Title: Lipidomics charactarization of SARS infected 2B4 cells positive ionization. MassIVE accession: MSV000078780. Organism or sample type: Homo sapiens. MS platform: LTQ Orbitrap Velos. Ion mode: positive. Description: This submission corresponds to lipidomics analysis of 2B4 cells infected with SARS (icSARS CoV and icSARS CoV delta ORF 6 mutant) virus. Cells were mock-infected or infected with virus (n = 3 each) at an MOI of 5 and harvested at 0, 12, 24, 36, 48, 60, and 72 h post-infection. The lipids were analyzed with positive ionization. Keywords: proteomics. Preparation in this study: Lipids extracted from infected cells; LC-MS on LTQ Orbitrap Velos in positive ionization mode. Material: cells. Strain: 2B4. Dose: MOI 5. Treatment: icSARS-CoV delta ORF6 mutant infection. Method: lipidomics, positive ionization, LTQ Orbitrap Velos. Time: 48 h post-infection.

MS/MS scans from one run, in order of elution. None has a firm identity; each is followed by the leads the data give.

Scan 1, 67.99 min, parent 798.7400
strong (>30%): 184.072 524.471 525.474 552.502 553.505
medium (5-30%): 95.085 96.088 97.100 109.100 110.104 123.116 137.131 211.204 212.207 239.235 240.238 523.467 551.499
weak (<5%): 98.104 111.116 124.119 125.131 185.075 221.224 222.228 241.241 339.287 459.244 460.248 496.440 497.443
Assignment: Small ions: 137.131 C10H17+, 123.116 C9H15+, 109.100 C8H13+, 97.100 C7H13+, 95.085 C7H11+.

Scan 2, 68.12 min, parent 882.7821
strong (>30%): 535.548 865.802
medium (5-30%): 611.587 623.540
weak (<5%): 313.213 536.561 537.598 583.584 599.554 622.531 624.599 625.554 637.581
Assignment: Best ion formula, uncertain: C57H104NO5+. This scan alone may not settle the call. Much of the strong signal is not assigned to this ion.

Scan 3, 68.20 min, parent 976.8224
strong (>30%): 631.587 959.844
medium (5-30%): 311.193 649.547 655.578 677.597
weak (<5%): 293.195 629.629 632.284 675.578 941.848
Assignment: Best ion formula, uncertain: C63H110NO6+. This scan alone may not settle the call.

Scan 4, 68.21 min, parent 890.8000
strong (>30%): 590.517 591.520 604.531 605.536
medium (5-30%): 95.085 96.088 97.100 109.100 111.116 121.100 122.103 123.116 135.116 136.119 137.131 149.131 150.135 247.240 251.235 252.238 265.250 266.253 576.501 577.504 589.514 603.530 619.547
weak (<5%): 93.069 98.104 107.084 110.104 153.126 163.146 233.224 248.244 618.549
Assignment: Best ion formula, uncertain: C56H106NO6+. What was isolated is the M+2 isotope of that ion.

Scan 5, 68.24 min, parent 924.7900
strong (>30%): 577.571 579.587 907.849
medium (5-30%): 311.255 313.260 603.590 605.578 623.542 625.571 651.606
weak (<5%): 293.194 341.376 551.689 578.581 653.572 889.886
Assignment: Best ion formula, uncertain: C59H106NO6+. This scan alone may not settle the call.

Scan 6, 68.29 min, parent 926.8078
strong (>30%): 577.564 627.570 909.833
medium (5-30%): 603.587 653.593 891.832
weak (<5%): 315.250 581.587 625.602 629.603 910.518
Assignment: Best ion formula, uncertain: C59H108NO6+. Much of the strong signal is not assigned to this ion.

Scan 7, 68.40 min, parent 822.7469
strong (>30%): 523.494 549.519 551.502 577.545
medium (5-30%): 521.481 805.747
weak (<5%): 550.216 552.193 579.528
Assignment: Best ion formula, uncertain: C51H100NO6+.

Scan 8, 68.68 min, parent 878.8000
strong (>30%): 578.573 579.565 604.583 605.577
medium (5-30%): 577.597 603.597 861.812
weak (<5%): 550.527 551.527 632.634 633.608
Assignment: Best ion formula, uncertain: C55H106NO6+. What was isolated is the M+2 isotope of that ion.
